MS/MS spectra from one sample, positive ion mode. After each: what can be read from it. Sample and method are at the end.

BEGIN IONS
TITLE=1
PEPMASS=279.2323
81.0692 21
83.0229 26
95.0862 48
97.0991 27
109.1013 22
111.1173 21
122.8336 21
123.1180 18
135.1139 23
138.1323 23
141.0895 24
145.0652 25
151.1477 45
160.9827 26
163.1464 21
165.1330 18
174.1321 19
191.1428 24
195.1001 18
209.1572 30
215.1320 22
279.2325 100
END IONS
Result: Assigned ions: 151.1477 C11H19+, 95.0862 C7H11+. Composition C18H31O2+; not identified further. Some main peaks are unassigned, so the spectrum may be mixed. It comes off at 6.1 min.

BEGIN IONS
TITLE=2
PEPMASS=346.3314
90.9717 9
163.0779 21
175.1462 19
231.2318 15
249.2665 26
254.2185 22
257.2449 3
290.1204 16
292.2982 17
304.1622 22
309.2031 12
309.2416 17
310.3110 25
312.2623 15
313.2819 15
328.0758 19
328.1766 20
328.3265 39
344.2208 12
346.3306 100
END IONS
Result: Tentative composition C20H44NO3+. A better scan would help confirm this. Some main peaks are unassigned, so the spectrum may be mixed. It comes off at 6.0 min.

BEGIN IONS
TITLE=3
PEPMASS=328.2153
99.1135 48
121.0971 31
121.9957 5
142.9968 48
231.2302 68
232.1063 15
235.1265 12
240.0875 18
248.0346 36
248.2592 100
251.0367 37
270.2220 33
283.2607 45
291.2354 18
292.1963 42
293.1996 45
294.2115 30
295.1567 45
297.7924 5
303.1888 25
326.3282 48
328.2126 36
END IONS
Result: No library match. Formula: undetermined. Losses from the precursor: SO3 to 248.2592. It comes off at 6.0 min.

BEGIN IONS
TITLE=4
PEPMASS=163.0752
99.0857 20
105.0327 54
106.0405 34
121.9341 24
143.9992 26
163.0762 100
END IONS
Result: Ion C10H11O2+, likely [M+H]+ of C10H10O2; structure open. It comes off at 6.2 min.
Chance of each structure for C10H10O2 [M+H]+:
- Benzoylacetone, CC(=O)CC(=O)c1ccccc1: 0.25
- 1-(7-methoxycyclohepta-1,3,4,6-tetraen-1-yl)ethanone, COC1=CC=C=CC=C1C(C)=O: 0.14
- Allyl benzoate, C=CCOC(=O)c1ccccc1: 0.12
- 5-ethoxy-2-benzofuran, CCOc1ccc2cocc2c1: 0.06
- not listed: 0.43

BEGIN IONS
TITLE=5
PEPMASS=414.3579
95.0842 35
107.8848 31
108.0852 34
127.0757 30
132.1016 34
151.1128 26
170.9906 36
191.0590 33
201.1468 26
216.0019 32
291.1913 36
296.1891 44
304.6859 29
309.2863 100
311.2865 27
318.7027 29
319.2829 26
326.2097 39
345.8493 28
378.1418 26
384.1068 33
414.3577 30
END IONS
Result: Tentative composition C24H48NO4+. A better scan would help confirm this. Some main peaks are unassigned, so the spectrum may be mixed. It comes off at 6.4 min.

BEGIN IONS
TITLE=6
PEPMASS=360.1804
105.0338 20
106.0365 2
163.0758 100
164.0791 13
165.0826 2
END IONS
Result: Peaks explained: 163.0758 C10H11O2+, 105.0338 C7H5O+. Tentatively Di(propylene glycol) dibenzoate, CC(COCC(C)OC(=O)c1ccccc1)OC(=O)c1ccccc1 (C20H22O5, [M+NH4]+). Class: Benzene and substituted derivatives. It comes off at 6.1 min.
Chance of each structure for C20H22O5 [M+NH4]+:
- Di(propylene glycol) dibenzoate, CC(COCC(C)OC(=O)c1ccccc1)OC(=O)c1ccccc1: 0.62
- 2-(2-benzoyloxypropoxy)propyl benzoate, CC(COC(=O)c1ccccc1)OCC(C)OC(=O)c1ccccc1: 0.14
- 2-(1-benzoyloxypropan-2-yloxy)propyl benzoate, CC(COC(=O)c1ccccc1)OC(C)COC(=O)c1ccccc1: 0.06
- 3-(3-benzoyloxypropoxy)propyl benzoate, O=C(OCCCOCCCOC(=O)c1ccccc1)c1ccccc1: 0.04
- not listed: 0.14

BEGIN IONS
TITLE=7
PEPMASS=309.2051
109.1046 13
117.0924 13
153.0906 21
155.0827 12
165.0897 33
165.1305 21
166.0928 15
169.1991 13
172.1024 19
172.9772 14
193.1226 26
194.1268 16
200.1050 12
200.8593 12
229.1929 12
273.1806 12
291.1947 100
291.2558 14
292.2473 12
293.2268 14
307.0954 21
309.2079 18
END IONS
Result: Tentative composition C18H29O4+. It comes off at 6.0 min.

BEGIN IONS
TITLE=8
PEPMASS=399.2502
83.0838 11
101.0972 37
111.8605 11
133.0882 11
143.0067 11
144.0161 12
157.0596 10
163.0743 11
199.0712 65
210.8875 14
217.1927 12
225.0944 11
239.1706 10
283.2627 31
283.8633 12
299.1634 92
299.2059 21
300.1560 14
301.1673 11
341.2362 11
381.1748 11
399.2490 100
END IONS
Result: Main product ions: 299.1634 C12H28O6P+, 199.0712 C6H16O5P+, 163.0743 C10H11O2+, 101.0972 C6H13O+. Tentatively Tri(butoxyethyl)phosphate, CCCCOCCOP(=O)(OCCOCCCC)OCCOCCCC or a related isomer (C18H39O7P, [M+H]+). It comes off at 6.3 min.

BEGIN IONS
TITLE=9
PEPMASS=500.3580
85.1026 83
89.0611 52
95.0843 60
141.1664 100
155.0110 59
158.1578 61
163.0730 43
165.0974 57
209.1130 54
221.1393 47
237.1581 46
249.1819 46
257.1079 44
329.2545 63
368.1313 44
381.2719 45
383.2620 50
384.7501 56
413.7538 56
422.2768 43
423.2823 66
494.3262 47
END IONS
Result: Tentative composition C27H50NO7+. Some main peaks are unassigned, so the spectrum may be mixed. It comes off at 6.4 min.

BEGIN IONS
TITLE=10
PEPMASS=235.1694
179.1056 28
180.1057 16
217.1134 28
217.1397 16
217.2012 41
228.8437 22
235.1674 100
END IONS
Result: Tentative composition C15H23O2+. It comes off at 6.1 min.

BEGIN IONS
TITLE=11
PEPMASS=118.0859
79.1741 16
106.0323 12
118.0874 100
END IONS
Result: Tentative composition C5H12NO2+. A better scan would help confirm this. It comes off at 5.9 min.

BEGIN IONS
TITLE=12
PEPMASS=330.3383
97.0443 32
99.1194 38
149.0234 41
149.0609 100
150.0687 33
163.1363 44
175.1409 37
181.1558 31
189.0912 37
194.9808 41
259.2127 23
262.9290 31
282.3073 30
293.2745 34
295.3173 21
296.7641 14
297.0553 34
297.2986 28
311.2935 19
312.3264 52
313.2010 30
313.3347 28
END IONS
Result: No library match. Ranked ion formulas (unconfirmed): C20H44NO2+ 0.37. Losses from the precursor: H2O to 312.3264. It comes off at 6.4 min.

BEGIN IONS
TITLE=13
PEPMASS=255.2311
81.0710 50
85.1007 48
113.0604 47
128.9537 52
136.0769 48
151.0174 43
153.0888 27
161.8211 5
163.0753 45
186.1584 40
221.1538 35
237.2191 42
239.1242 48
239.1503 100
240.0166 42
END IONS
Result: Assigned ions: 237.2191 C16H29O+, 113.0604 C6H9O2+, 85.1007 C6H13+, 81.0710 C6H9+. Tentative composition C16H31O2+. Some main peaks are unassigned, so the spectrum may be mixed. It comes off at 6.1 min.

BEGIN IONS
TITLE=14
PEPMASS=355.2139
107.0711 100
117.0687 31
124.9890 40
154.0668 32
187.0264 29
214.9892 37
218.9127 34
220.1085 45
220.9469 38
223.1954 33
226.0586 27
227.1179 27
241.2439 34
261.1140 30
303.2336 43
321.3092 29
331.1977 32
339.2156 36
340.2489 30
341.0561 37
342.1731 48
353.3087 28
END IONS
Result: Tentative composition C16H35O6S+. A better scan would help confirm this. Some main peaks are unassigned, so the spectrum may be mixed. It comes off at 6.2 min.

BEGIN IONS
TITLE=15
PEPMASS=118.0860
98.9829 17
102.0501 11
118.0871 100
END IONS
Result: Tentative composition C5H12NO2+. A better scan would help confirm this. It comes off at 6.0 min.

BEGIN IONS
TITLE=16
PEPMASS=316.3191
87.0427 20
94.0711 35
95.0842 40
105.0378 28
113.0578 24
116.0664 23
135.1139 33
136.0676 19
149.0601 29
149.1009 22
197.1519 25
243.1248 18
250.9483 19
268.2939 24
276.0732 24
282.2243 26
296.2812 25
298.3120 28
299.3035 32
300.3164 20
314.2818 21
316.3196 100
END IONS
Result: Tentative composition C19H42NO2+. A better scan would help confirm this. Some main peaks are unassigned, so the spectrum may be mixed. It comes off at 6.1 min.

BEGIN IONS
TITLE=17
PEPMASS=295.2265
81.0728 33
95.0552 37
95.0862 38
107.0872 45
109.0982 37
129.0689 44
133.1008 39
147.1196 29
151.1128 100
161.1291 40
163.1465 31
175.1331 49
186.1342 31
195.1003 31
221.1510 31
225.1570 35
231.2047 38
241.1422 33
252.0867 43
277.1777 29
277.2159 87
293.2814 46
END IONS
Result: Fragment formulas: 277.2159 C18H29O2+, 151.1128 C10H15O+. Composition C18H31O3+; not identified further. Some main peaks are unassigned, so the spectrum may be mixed. It comes off at 6.4 min.

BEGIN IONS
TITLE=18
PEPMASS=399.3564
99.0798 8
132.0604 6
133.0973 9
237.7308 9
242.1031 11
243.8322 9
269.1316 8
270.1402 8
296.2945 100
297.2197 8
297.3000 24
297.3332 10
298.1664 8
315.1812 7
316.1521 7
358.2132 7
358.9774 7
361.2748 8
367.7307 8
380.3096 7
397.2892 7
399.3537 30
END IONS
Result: Main product ions: 296.2945 C19H38NO+, 133.0973 C5H13N2O2+, 99.0798 C6H11O+. Tentative composition C23H47N2O3+. It comes off at 6.0 min.
Chance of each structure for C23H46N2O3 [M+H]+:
- pendecamaine, CCCCCCCCCCCCCCCC(=O)NCCC[N+](C)(C)CC(=O)[O-]: 0.50
- not listed: 0.50

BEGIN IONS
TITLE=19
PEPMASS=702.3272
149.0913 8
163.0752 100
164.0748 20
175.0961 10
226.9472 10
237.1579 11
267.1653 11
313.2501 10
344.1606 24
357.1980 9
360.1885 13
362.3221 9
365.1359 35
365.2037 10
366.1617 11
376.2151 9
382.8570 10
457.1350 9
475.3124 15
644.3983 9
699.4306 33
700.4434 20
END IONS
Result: Tentatively Di(propylene glycol) dibenzoate, CC(COCC(C)OC(=O)c1ccccc1)OC(=O)c1ccccc1 (C20H22O5, [2M+NH4]+). This ion alone may not settle the call. It comes off at 6.1 min.

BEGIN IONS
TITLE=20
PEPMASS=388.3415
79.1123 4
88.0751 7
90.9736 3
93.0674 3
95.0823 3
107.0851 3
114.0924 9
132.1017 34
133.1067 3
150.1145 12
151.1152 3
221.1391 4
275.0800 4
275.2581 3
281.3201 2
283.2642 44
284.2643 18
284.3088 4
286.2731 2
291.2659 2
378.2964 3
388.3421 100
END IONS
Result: Fragments: 283.2642 C18H35O2+, 132.1017 C6H14NO2+, 114.0924 C6H12NO+, 88.0751 C4H10NO+. Tentatively 2-[bis(2-hydroxyethyl)amino]ethyl hexadecanoate, CCCCCCCCCCCCCCCC(=O)OCCN(CCO)CCO or a related isomer (C22H45NO4, [M+H]+). Class: Fatty Acyls. It comes off at 6.3 min.
Chance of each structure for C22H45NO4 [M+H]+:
- 2-[bis(2-hydroxyethyl)amino]ethyl hexadecanoate, CCCCCCCCCCCCCCCC(=O)OCCN(CCO)CCO: 0.68
- not listed: 0.32

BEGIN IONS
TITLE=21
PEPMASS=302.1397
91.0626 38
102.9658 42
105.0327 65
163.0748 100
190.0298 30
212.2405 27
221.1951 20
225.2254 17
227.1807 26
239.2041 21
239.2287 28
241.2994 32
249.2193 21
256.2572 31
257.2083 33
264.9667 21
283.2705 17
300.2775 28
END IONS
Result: Fragments: 163.0748 C10H11O2+, 105.0327 C7H5O+. Tentative composition C17H20NO4+. Some main peaks are unassigned, so the spectrum may be mixed. It comes off at 6.0 min.

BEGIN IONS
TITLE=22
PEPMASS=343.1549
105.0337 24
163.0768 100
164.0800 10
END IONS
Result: Composition C20H23O5+; not identified further. A better scan would help confirm this. It comes off at 6.3 min.

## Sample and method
Organism: Homo sapiens
Acquired on: maXis
Sample: material: skin swab, Foot; time: week 8; clinical group: healthy; method: C18 positive ESI, maXis Q-TOF; treatment: personal products resumed
Dataset: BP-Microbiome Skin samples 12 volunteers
